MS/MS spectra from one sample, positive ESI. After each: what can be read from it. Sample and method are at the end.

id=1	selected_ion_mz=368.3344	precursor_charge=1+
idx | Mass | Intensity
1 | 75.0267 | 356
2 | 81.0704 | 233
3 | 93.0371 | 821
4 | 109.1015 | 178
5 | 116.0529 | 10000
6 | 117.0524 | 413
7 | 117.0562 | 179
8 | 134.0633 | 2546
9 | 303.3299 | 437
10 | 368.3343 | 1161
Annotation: Tentative formulas, best first: C23H46NS+ (score 0.32, explains 56%). Retention time: 34.1 min.

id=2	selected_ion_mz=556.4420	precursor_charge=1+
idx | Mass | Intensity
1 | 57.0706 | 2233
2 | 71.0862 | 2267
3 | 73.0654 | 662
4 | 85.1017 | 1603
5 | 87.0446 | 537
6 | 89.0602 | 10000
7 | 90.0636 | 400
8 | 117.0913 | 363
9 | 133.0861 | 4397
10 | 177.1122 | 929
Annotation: Likely Octaethylene glycol monododecyl ether, CCCCCCCCCCCCOCCOCCOCCOCCOCCOCCOCCOCCO or a close isomer (C28H58O9, [M+NH4]+). Class: Organooxygen compounds. (p = 0.74). Retention time: 34.2 min.
Chance of each structure for C28H58O9 [M+NH4]+: 74% Octaethylene glycol monododecyl ether, CCCCCCCCCCCCOCCOCCOCCOCCOCCOCCOCCOCCO; 26% not listed
Peak assignments: 177.1122 C8H17O4+; 133.0861 C6H13O3+; 89.0602 C4H9O2+; 87.0446 C4H7O2+; 85.1017 C6H13+; 73.0654 C4H9O+; 71.0862 C5H11+; 57.0706 C4H9+

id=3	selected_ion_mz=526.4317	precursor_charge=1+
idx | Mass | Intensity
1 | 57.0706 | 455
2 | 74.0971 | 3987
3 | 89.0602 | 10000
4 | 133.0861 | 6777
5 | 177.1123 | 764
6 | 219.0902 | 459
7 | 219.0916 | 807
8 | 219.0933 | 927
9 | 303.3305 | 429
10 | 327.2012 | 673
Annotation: Ion formula probably C27H60NO8+. Class: Organooxygen compounds. (p = 0.62). Retention time: 34.2 min.
Peak assignments: 327.2012 C14H31O8+; 57.0706 C4H9+

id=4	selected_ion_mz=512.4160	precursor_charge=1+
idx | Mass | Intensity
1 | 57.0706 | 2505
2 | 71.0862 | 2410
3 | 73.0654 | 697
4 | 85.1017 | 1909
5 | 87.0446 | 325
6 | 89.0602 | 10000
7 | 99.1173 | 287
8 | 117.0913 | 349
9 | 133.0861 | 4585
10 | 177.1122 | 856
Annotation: Tentatively Dodecylheptaglycol, CCCCCCCCCCCCOCCOCCOCCOCCOCCOCCOCCO or a related isomer (C26H54O8, [M+NH4]+). (p = 0.54). Retention time: 34.3 min.
Chance of each structure for C26H54O8 [M+NH4]+: 54% Dodecylheptaglycol, CCCCCCCCCCCCOCCOCCOCCOCCOCCOCCOCCO; 46% not listed
Peak assignments: 177.1122 C8H17O4+; 133.0861 C6H13O3+; 89.0602 C4H9O2+; 85.1017 C6H13+; 73.0654 C4H9O+; 71.0862 C5H11+; 57.0706 C4H9+

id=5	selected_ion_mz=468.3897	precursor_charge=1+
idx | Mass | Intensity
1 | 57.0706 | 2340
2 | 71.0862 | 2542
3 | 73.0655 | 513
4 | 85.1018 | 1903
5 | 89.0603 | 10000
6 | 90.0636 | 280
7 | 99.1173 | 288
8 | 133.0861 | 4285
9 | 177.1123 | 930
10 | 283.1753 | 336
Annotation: Tentatively Hexaethylene glycol monododecyl ether, CCCCCCCCCCCCOCCOCCOCCOCCOCCOCCO or a related isomer (C24H50O7, [M+NH4]+). Class: Organooxygen compounds. (p = 0.56). Retention time: 34.3 min.
Chance of each structure for C24H50O7 [M+NH4]+: 56% Hexaethylene glycol monododecyl ether, CCCCCCCCCCCCOCCOCCOCCOCCOCCOCCO; 44% not listed
Peak assignments: 85.1018 C6H13+; 73.0655 C4H9O+; 71.0862 C5H11+; 57.0706 C4H9+

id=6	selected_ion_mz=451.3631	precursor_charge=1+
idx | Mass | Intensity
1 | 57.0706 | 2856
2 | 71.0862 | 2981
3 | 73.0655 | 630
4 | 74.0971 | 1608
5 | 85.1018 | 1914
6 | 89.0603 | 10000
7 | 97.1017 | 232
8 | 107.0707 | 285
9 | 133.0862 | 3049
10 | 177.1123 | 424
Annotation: Tentatively Hexaethylene glycol monododecyl ether, CCCCCCCCCCCCOCCOCCOCCOCCOCCOCCO or a related isomer (C24H50O7, [M+H]+). Class: Organooxygen compounds. (p = 0.56). Retention time: 34.4 min.
Chance of each structure for C24H50O7 [M+H]+: 56% Hexaethylene glycol monododecyl ether, CCCCCCCCCCCCOCCOCCOCCOCCOCCOCCO; 44% not listed
Peak assignments: 85.1018 C6H13+; 73.0655 C4H9O+; 71.0862 C5H11+; 57.0706 C4H9+

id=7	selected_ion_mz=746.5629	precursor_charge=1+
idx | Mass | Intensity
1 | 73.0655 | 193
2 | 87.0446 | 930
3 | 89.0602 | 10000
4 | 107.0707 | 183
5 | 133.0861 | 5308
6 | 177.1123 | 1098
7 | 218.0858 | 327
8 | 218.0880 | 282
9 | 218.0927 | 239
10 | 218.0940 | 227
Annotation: Likely formula C37H76O13 ([M+NH4]+, ion C37H80NO13+). Class: Organooxygen compounds. (p = 0.89). Retention time: 34.4 min.
Chance of each structure for C37H76O13 [M+NH4]+: 46% CCCCCCCCCCCCCOCCOCCOCCOCCOCCOCCOCCOCCOCCOCCOCCOCCO; 4% CC(C)CCCCCCCCCCOCCOCCOCCOCCOCCOCCOCCOCCOCCOCCOCCOCCO; 50% not listed
Peak assignments: 177.1123 C8H17O4+; 133.0861 C6H13O3+; 89.0602 C4H9O2+; 87.0446 C4H7O2+

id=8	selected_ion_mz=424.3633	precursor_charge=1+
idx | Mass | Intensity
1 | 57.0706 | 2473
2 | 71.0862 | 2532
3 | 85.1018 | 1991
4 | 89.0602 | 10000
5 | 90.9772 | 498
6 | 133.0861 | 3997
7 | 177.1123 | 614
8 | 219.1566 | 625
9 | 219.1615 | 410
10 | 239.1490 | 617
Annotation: Tentatively Laureth-5, CCCCCCCCCCCCOCCOCCOCCOCCOCCO or a related isomer (C22H46O6, [M+NH4]+). Class: Organooxygen compounds. (p = 0.68). Retention time: 34.5 min.
Chance of each structure for C22H46O6 [M+NH4]+: 68% Laureth-5, CCCCCCCCCCCCOCCOCCOCCOCCOCCO; 7% CCCCCC(C)CCCCCOCCOCCOCCOCCOCCO; 6% CCCCCCCCC(C)CCOCCOCCOCCOCCOCCO; 3% CCCCCCC(C)CCCCOCCOCCOCCOCCOCCO; 16% not listed
Peak assignments: 239.1490 C10H23O6+; 85.1018 C6H13+; 71.0862 C5H11+; 57.0706 C4H9+

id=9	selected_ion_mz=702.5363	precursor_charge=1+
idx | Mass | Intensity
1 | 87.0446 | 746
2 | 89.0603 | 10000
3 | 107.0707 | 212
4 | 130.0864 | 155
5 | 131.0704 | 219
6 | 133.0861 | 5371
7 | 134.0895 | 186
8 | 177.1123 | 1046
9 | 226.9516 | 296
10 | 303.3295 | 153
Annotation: Ion formula probably C35H76NO12+. (p = 0.58). Retention time: 34.5 min.
Chance of each structure for C35H72O12 [M+NH4]+: 41% CCCCCCCCCCCCCOCCOCCOCCOCCOCCOCCOCCOCCOCCOCCOCCO; 59% not listed
Peak assignments: 177.1123 C8H17O4+; 133.0861 C6H13O3+; 89.0603 C4H9O2+; 87.0446 C4H7O2+

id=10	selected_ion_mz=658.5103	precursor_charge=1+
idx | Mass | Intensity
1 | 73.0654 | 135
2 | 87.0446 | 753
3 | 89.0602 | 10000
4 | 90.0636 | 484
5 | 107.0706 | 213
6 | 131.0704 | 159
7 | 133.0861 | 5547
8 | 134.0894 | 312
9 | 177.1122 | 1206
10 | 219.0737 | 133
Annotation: Likely formula C33H68O11 ([M+NH4]+, ion C33H72NO11+). Class: Organooxygen compounds. (p = 0.78). Retention time: 34.6 min.
Chance of each structure for C33H68O11 [M+NH4]+: 23% C13-Alcohol-10-ethoxylate, CCCCCCCCCCCCCOCCOCCOCCOCCOCCOCCOCCOCCOCCOCCO; 20% CCCCCCCCCCCC(C)OCCOCCOCCOCCOCCOCCOCCOCCOCCOCCO; 5% CC(C)CCCCCCCCCCOCCOCCOCCOCCOCCOCCOCCOCCOCCOCCO; 52% not listed
Peak assignments: 177.1122 C8H17O4+; 133.0861 C6H13O3+; 89.0602 C4H9O2+; 87.0446 C4H7O2+

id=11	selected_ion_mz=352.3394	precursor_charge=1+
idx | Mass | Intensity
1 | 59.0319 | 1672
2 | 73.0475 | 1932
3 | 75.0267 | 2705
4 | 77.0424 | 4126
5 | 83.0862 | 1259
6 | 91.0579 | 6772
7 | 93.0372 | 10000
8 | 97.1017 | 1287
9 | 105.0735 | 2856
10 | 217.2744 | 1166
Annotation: Fragments with one fitting formula: 97.1017 C7H13+, 83.0862 C6H11+. Retention time: 34.7 min.

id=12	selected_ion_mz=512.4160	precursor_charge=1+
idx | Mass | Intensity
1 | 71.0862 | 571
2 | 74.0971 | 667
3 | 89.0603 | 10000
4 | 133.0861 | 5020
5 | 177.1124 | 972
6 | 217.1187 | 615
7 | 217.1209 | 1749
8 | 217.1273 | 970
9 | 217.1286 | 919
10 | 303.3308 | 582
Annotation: Tentatively Dodecylheptaglycol, CCCCCCCCCCCCOCCOCCOCCOCCOCCOCCOCCO or a related isomer (C26H54O8, [M+NH4]+). Class: Organooxygen compounds. (p = 0.59). Retention time: 34.8 min.
Chance of each structure for C26H54O8 [M+NH4]+: 59% Dodecylheptaglycol, CCCCCCCCCCCCOCCOCCOCCOCCOCCOCCOCCO; 41% not listed
Peak assignments: 177.1124 C8H17O4+; 133.0861 C6H13O3+; 89.0603 C4H9O2+; 71.0862 C5H11+

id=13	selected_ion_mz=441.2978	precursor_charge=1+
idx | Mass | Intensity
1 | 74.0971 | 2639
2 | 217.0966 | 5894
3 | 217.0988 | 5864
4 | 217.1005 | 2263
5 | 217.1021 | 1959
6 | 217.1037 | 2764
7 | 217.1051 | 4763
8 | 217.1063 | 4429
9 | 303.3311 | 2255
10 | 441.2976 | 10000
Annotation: Ion formula probably C26H42NaO4+. Retention time: 34.9 min.

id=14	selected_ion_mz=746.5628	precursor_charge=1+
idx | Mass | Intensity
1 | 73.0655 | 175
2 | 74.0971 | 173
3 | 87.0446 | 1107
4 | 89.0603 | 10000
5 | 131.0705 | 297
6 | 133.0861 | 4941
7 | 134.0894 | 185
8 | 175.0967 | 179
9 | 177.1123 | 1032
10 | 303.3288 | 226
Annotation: Likely formula C37H76O13 ([M+NH4]+, ion C37H80NO13+). (p = 0.89). Retention time: 35.0 min.
Chance of each structure for C37H76O13 [M+NH4]+: 46% CCCCCCCCCCCCCOCCOCCOCCOCCOCCOCCOCCOCCOCCOCCOCCOCCO; 4% CC(C)CCCCCCCCCCOCCOCCOCCOCCOCCOCCOCCOCCOCCOCCOCCOCCO; 50% not listed
Peak assignments: 177.1123 C8H17O4+; 133.0861 C6H13O3+; 89.0603 C4H9O2+; 87.0446 C4H7O2+

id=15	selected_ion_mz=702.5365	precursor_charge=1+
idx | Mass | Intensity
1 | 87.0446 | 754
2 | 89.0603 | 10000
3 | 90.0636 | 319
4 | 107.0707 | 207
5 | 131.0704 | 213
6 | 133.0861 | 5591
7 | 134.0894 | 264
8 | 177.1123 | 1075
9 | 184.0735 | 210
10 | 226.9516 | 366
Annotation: Ion formula probably C35H76NO12+. (p = 0.58). Retention time: 35.1 min.
Chance of each structure for C35H72O12 [M+NH4]+: 41% CCCCCCCCCCCCCOCCOCCOCCOCCOCCOCCOCCOCCOCCOCCOCCO; 59% not listed
Peak assignments: 177.1123 C8H17O4+; 133.0861 C6H13O3+; 89.0603 C4H9O2+; 87.0446 C4H7O2+

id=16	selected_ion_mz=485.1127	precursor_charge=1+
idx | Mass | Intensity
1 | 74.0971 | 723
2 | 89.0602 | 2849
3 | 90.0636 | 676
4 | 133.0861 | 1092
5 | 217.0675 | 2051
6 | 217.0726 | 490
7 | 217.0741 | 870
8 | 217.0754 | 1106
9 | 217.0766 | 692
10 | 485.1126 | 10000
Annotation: Fragments with one fitting formula: 133.0861 C6H13O3+, 89.0602 C4H9O2+, 74.0971 C4H12N+. Commonly read as 133.0861 (polyethylene glycol unit), 89.0602 (polyethylene glycol unit), though other structures fit. Retention time: 35.1 min.

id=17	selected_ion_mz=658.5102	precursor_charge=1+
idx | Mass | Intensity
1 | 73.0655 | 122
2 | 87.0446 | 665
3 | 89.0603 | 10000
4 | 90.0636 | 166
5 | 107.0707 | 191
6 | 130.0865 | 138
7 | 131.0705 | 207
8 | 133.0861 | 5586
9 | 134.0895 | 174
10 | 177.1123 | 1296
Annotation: Likely formula C33H68O11 ([M+NH4]+, ion C33H72NO11+). Class: Organooxygen compounds. (p = 0.78). Retention time: 35.1 min.
Chance of each structure for C33H68O11 [M+NH4]+: 23% C13-Alcohol-10-ethoxylate, CCCCCCCCCCCCCOCCOCCOCCOCCOCCOCCOCCOCCOCCOCCO; 20% CCCCCCCCCCCC(C)OCCOCCOCCOCCOCCOCCOCCOCCOCCOCCO; 5% CC(C)CCCCCCCCCCOCCOCCOCCOCCOCCOCCOCCOCCOCCOCCO; 52% not listed
Peak assignments: 177.1123 C8H17O4+; 133.0861 C6H13O3+; 89.0603 C4H9O2+; 87.0446 C4H7O2+

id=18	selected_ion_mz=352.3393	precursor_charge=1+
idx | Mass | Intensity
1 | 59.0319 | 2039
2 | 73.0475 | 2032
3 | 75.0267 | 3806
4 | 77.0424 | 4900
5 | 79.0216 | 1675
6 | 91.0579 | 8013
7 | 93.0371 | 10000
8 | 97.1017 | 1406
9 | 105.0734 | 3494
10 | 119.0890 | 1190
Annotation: Fragments with one fitting formula: 97.1017 C7H13+. Retention time: 35.3 min.

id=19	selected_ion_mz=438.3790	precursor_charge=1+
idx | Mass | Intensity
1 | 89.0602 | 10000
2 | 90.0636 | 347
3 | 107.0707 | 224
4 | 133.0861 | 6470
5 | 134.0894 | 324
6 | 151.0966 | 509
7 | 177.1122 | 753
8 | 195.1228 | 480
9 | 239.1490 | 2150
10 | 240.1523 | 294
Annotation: Likely formula C23H48O6 ([M+NH4]+, ion C23H52NO6+). Class: Organooxygen compounds. (p = 0.89). Retention time: 35.3 min.
Chance of each structure for C23H48O6 [M+NH4]+: 20% 2-[2-[2-[2-(2-tridecoxyethoxy)ethoxy]ethoxy]ethoxy]ethanol, CCCCCCCCCCCCCOCCOCCOCCOCCOCCO; 11% CCCCCCCCCCCC(C)OCCOCCOCCOCCOCCO (in silico); 69% not listed
Peak assignments: 239.1490 C10H23O6+; 195.1228 C8H19O5+; 151.0966 C6H15O4+

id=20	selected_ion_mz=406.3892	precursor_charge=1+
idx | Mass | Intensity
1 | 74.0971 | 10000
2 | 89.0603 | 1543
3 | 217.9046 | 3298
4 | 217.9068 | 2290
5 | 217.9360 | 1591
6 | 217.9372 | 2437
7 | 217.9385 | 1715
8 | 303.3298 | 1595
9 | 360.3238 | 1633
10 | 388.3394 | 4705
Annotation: Fragments with one fitting formula: 89.0603 C4H9O2+, 74.0971 C4H12N+. Commonly read as 89.0603 (polyethylene glycol unit), though other structures fit. Retention time: 35.4 min.

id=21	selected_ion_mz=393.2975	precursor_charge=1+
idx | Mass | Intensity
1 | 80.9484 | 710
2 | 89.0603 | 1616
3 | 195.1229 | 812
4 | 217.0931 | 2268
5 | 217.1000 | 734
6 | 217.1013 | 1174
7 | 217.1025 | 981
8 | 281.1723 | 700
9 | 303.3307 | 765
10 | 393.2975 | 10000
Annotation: Ion formula C22H42NaO4+; adduct and structure open. This scan alone may not settle the call. Retention time: 35.5 min.

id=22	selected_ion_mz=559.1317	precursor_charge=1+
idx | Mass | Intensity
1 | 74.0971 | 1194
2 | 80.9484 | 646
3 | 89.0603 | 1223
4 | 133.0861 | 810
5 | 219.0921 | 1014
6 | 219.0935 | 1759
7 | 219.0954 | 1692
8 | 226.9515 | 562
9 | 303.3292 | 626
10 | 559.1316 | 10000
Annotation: Fragments with one fitting formula: 133.0861 C6H13O3+, 89.0603 C4H9O2+, 74.0971 C4H12N+. Commonly read as 133.0861 (polyethylene glycol unit), 89.0603 (polyethylene glycol unit), though other structures fit. Retention time: 35.5 min.

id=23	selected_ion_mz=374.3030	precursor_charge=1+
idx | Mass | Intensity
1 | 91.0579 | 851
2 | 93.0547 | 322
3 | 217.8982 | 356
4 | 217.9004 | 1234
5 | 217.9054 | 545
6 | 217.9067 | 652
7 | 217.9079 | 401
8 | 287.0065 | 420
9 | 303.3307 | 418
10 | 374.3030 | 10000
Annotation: Fragments with one fitting formula: 93.0547 C3H9O3+. Retention time: 35.6 min.

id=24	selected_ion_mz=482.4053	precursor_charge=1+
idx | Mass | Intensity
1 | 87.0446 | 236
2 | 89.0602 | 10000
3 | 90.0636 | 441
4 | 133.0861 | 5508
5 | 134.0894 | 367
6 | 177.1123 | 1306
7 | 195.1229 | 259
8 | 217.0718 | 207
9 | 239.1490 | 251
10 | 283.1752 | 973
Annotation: Likely formula C25H52O7 ([M+NH4]+, ion C25H56NO7+). Class: Organooxygen compounds. (p = 0.88). Retention time: 35.6 min.
Chance of each structure for C25H52O7 [M+NH4]+: 27% CCCCCCCCCCCCCOCCOCCOCCOCCOCCOCCO; 8% CCCCCCCCCCCC(C)OCCOCCOCCOCCOCCOCCO (in silico); 65% not listed
Peak assignments: 283.1752 C12H27O7+

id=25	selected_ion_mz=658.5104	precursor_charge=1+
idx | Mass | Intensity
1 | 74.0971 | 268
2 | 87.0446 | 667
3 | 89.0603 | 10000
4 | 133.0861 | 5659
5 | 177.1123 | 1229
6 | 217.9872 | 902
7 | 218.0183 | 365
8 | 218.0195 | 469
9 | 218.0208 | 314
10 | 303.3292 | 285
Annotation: Likely formula C33H68O11 ([M+NH4]+, ion C33H72NO11+). (p = 0.77). Retention time: 35.7 min.
Chance of each structure for C33H68O11 [M+NH4]+: 23% C13-Alcohol-10-ethoxylate, CCCCCCCCCCCCCOCCOCCOCCOCCOCCOCCOCCOCCOCCOCCO; 20% CCCCCCCCCCCC(C)OCCOCCOCCOCCOCCOCCOCCOCCOCCOCCO; 5% CC(C)CCCCCCCCCCOCCOCCOCCOCCOCCOCCOCCOCCOCCOCCO; 52% not listed
Peak assignments: 177.1123 C8H17O4+; 133.0861 C6H13O3+; 89.0603 C4H9O2+; 87.0446 C4H7O2+

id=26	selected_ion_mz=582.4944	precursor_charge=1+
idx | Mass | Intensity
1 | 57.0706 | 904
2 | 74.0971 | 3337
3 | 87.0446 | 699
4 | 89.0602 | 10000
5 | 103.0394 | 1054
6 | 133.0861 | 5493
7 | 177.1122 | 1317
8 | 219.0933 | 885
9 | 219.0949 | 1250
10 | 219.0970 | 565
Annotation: Ion formula probably C31H68NO8+. (p = 0.77). Retention time: 35.7 min.
Peak assignments: 103.0394 C4H7O3+; 87.0446 C4H7O2+; 57.0706 C4H9+

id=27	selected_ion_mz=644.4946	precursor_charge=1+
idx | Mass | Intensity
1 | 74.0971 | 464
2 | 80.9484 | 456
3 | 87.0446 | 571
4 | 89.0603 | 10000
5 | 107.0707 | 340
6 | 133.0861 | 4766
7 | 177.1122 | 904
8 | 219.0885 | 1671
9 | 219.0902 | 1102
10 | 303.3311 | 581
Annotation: Tentatively CCCCCCCCCCCCOCCOCCOCCOCCOCCOCCOCCOCCOCCOCCO or a related isomer (C32H66O11, [M+NH4]+). Class: Organooxygen compounds. (p = 0.51). Retention time: 35.7 min.
Chance of each structure for C32H66O11 [M+NH4]+: 36% CCCCCCCCCCCCOCCOCCOCCOCCOCCOCCOCCOCCOCCOCCO; 64% not listed
Peak assignments: 219.0902 C12H13NO3+•; 177.1122 C8H17O4+; 133.0861 C6H13O3+; 89.0603 C4H9O2+; 87.0446 C4H7O2+

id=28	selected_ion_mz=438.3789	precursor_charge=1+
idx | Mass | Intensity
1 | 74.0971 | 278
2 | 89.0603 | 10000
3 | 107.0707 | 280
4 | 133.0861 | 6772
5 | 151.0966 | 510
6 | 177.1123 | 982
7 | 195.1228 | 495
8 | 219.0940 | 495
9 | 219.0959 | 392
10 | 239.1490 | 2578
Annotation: Likely formula C23H48O6 ([M+NH4]+, ion C23H52NO6+). Class: Organooxygen compounds. (p = 0.88). Retention time: 35.8 min.
Chance of each structure for C23H48O6 [M+NH4]+: 20% 2-[2-[2-[2-(2-tridecoxyethoxy)ethoxy]ethoxy]ethoxy]ethanol, CCCCCCCCCCCCCOCCOCCOCCOCCOCCO; 11% CCCCCCCCCCCC(C)OCCOCCOCCOCCOCCO (in silico); 69% not listed
Peak assignments: 239.1490 C10H23O6+; 195.1228 C8H19O5+; 151.0966 C6H15O4+

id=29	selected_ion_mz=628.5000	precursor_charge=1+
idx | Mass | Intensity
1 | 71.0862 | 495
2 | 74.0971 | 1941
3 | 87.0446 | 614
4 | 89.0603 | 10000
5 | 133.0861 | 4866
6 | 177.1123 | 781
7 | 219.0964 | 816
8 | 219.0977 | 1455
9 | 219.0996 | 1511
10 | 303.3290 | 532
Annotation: Tentatively CCCCCCCCCCCCCCOCCOCCOCCOCCOCCOCCOCCOCCOCCO or a related isomer (C32H66O10, [M+NH4]+). Class: Organooxygen compounds. (p = 0.51). Retention time: 35.8 min.
Chance of each structure for C32H66O10 [M+NH4]+: 31% CCCCCCCCCCCCCCOCCOCCOCCOCCOCCOCCOCCOCCOCCO; 69% not listed
Peak assignments: 177.1123 C8H17O4+; 133.0861 C6H13O3+; 89.0603 C4H9O2+; 87.0446 C4H7O2+; 71.0862 C5H11+

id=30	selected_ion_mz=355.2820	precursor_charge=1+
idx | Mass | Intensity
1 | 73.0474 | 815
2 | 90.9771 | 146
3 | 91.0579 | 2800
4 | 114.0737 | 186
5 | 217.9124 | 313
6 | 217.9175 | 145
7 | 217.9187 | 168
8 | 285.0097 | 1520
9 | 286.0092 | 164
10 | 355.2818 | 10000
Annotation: Likely siloxane background ion. (p = 0.95). Retention time: 35.8 min.

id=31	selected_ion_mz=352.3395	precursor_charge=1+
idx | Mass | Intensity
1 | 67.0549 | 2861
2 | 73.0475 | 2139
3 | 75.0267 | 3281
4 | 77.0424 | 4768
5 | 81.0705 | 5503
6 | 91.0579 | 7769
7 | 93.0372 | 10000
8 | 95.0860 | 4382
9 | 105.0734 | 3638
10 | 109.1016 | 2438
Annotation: Fragments with one fitting formula: 109.1016 C8H13+, 95.0860 C7H11+, 81.0705 C6H9+, 67.0549 C5H7+. Retention time: 35.9 min.

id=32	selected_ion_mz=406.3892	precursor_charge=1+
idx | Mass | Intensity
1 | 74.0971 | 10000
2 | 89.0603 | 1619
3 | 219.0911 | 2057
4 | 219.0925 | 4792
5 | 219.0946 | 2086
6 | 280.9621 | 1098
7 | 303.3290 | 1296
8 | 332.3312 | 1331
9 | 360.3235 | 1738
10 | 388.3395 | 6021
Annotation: Fragments with one fitting formula: 89.0603 C4H9O2+, 74.0971 C4H12N+. Commonly read as 89.0603 (polyethylene glycol unit), though other structures fit. Retention time: 35.9 min.

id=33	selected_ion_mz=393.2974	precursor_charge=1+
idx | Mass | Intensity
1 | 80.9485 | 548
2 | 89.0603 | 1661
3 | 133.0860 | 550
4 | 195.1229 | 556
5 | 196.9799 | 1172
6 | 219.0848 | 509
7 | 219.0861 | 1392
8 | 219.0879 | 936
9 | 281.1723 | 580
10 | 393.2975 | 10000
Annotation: Ion formula C22H42NaO4+; adduct and structure open. This scan alone may not settle the call. Retention time: 36.0 min.

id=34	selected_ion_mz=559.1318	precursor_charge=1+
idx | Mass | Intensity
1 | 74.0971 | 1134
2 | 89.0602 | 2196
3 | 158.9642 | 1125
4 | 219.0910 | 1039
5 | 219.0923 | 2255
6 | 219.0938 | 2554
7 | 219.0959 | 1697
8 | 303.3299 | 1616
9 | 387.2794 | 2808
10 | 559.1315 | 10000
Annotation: Fragments with one fitting formula: 89.0602 C4H9O2+, 74.0971 C4H12N+. Commonly read as 89.0602 (polyethylene glycol unit), though other structures fit. Retention time: 36.0 min.

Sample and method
Organism or sample type: Vipera
Acquired on: Q Exactive HF
Preparation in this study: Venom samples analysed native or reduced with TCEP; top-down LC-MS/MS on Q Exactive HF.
Material: venom
Treatment: native (not reduced)
Dataset: Top-down venomics of 12 turkish viper species
Keywords: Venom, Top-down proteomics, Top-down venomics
